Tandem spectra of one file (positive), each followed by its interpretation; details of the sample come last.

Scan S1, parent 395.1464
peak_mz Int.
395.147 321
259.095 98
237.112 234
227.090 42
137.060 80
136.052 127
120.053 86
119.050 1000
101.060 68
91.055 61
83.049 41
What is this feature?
C21H24NaO6+; most likely C21H24O6 as [M+Na]+. No structure assigned. Eluted at 13.6 min.
Peak assignments: m/z 83.049 C5H7O+; m/z 91.055 C7H7+; m/z 101.060 C5H9O2+; m/z 119.050 C8H7O+; m/z 136.052 C8H8O2+•; m/z 137.060 C8H9O2+; m/z 227.090 C9H16NaO5+; m/z 237.112 C13H17O4+; m/z 395.147 C21H24NaO6+ (precursor)
Chance of each structure for C21H24O6 [M+Na]+: Cc1ccc(C(=O)OCC(CO)(CO)COC(=O)c2ccc(C)cc2)cc1 (in silico) (0.12); none of these (0.88)

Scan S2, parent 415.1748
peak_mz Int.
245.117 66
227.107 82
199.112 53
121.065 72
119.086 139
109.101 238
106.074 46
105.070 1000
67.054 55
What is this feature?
Candidate ion formulas, none certain: C23H27O7+ (score 0.82, explains 94%). If C23H27O7+: peaks explained: 245.117 C15H17O3+, 227.107 C15H15O2+, 199.112 C14H15O+, 121.065 C8H9O+, 119.086 C9H11+, 109.101 C8H13+, 105.070 C8H9+, 67.054 C5H7+. Eluted at 13.9 min.

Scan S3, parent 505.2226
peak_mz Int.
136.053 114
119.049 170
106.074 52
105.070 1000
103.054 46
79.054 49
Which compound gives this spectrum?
Candidate ion formulas, none certain: C18H37N2O14+ (score 0.11, explains 100%). Fragments with one fitting formula: 105.070 C8H9+. Eluted at 16.4 min.

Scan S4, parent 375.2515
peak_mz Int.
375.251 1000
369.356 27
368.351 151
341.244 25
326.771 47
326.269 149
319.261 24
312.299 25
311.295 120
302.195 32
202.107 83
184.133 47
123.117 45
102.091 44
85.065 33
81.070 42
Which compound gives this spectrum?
The ion is C21H36NaO4+. Another ion of the same compound would help confirm this. Eluted at 17.1 min.

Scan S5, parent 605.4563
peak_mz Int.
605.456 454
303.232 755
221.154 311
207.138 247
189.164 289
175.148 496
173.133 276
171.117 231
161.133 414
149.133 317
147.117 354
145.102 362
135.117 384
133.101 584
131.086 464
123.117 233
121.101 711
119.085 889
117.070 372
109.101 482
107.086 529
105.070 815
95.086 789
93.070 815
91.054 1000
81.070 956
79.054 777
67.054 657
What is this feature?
Tentative composition C40H61O4+. Eluted at 17.7 min.
Peak assignments: m/z 67.054 C5H7+; m/z 79.054 C6H7+; m/z 81.070 C6H9+; m/z 91.054 C7H7+; m/z 93.070 C7H9+; m/z 95.086 C7H11+; m/z 105.070 C8H9+; m/z 107.086 C8H11+; m/z 109.101 C8H13+; m/z 117.070 C9H9+; m/z 119.085 C9H11+; m/z 121.101 C9H13+; m/z 123.117 C9H15+; m/z 131.086 C10H11+; m/z 133.101 C10H13+; m/z 135.117 C10H15+; m/z 145.102 C11H13+; m/z 147.117 C11H15+; m/z 149.133 C11H17+; m/z 161.133 C12H17+; m/z 171.117 C13H15+; m/z 173.133 C13H17+; m/z 175.148 C13H19+; m/z 189.164 C14H21+; m/z 207.138 C13H19O2+; m/z 221.154 C14H21O2+; m/z 303.232 C20H31O2+; m/z 605.456 C40H61O4+ (precursor)

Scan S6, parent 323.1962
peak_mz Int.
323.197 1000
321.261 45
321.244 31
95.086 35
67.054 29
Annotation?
Tentative composition C17H27N2O4+. Eluted at 17.8 min.

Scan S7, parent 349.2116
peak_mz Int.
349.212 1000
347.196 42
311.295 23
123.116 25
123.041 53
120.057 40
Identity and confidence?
Tentative composition C19H29N2O4+. Eluted at 18.3 min.

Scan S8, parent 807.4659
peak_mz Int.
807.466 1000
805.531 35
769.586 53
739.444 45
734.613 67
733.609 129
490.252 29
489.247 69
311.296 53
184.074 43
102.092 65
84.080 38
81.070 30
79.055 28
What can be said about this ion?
Fragments with one fitting formula: 102.092 C5H12NO+, 84.080 C5H10N+, 81.070 C6H9+, 79.055 C6H7+. Commonly read as 84.080 (lysine or pipecolate immonium), though other structures fit. Eluted at 19.4 min.

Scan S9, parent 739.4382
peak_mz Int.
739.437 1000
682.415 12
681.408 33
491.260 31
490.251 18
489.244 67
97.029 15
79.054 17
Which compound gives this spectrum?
Tentative composition C41H64NaO10+. This scan alone may not settle the call. Eluted at 19.8 min.
Peak assignments: m/z 79.054 C6H7+; m/z 97.029 C5H5O2+; m/z 489.244 C25H38NaO8+; m/z 490.251 C25H39NaO8+•; m/z 491.260 C25H40NaO8+; m/z 739.437 C41H64NaO10+ (precursor)

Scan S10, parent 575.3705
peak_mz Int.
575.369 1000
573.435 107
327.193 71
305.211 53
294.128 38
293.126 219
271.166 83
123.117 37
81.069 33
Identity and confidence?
Fragments with one fitting formula: 123.117 C9H15+, 81.069 C6H9+. Eluted at 20.7 min.

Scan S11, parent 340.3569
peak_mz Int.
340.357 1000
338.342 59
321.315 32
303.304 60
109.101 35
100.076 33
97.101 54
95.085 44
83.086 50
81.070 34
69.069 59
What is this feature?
Tentative composition C22H46NO+. The call may need more than this one scan. Eluted at 21.8 min.
Peak assignments: m/z 69.069 C5H9+; m/z 81.070 C6H9+; m/z 83.086 C6H11+; m/z 95.085 C7H11+; m/z 97.101 C7H13+; m/z 100.076 C5H10NO+; m/z 109.101 C8H13+; m/z 340.357 C22H46NO+ (precursor)

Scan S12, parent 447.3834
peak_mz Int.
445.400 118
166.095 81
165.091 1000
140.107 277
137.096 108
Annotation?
Tentative composition C29H51O3+. Another ion of the same compound would help confirm this. Eluted at 22.5 min.
Peak assignments: m/z 137.096 C9H13O+; m/z 165.091 C10H13O2+

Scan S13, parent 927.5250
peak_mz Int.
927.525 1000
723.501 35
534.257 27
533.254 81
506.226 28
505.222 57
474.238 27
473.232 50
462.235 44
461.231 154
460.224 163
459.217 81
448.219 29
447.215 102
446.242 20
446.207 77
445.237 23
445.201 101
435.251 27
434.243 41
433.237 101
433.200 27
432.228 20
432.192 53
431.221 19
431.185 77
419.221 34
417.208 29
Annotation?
Not annotated. Eluted at 23.1 min.

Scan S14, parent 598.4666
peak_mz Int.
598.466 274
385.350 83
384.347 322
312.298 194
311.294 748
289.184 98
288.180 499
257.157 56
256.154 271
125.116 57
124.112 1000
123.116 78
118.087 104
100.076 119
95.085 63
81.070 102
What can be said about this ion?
Tentative composition C34H64NO7+. Eluted at 23.4 min.
Peak assignments: m/z 81.070 C6H9+; m/z 95.085 C7H11+; m/z 100.076 C5H10NO+; m/z 118.087 C5H12NO2+; m/z 123.116 C9H15+; m/z 124.112 C8H14N+; m/z 256.154 C13H22NO4+; m/z 288.180 C14H26NO5+; m/z 311.294 C20H39O2+; m/z 384.347 C23H46NO3+; m/z 598.466 C34H64NO7+ (precursor)

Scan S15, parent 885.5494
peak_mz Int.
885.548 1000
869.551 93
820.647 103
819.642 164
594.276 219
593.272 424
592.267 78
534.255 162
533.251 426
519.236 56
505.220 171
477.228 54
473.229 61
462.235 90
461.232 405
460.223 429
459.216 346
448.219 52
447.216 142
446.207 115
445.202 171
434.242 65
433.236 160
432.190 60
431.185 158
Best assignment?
C55H73N4O6+; most likely C55H72N4O6 as [M+H]+. No structure assigned. Class: Tetrapyrroles and derivatives. Eluted at 24.5 min.
Peak assignments: m/z 446.207 C26H28N3O4+; m/z 460.223 C27H30N3O4+; m/z 473.229 C37H29+; m/z 505.220 C28H31N3O6+•; m/z 519.236 C29H33N3O6+•; m/z 533.251 C30H35N3O6+•; m/z 592.267 C37H38NO6+; m/z 885.548 C55H73N4O6+ (precursor)

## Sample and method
Organism or sample type: Pseudo-nitzschia multistriata
Acquired on: Bruker Daltonics maXis series
Medium: artificial sea water
Material: cell pellet endo-metabolites
Study: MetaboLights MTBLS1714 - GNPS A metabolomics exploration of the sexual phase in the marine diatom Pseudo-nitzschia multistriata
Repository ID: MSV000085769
